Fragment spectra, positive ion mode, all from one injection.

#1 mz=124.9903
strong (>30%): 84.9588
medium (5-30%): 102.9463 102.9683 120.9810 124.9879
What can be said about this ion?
Reads as inorganic or metal-containing ion. Confidence 0.65. It comes off at 100 s.

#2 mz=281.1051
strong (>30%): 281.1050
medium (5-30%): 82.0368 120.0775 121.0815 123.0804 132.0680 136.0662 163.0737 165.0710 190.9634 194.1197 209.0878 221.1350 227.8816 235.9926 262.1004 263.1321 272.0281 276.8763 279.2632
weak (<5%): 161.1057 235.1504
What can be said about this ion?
Tentative composition C12H17N4O2S+. This scan alone may not settle the call. It comes off at 118 s.

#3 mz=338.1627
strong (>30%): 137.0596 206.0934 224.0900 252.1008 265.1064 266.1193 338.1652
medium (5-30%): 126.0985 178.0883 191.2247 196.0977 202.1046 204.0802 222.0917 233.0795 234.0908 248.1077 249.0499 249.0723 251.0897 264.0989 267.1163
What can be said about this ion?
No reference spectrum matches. Candidate ion formulas, none certain: C14H28NO6S+ 0.10. It comes off at 185 s.

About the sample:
Source: Homo sapiens
Acquired on: maXis impact HD
Method: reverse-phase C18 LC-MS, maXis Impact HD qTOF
Extract: 90% ethanol-water
Material: stool (fecal swab)
Study: American Gut Phase 1 - Metabolomics
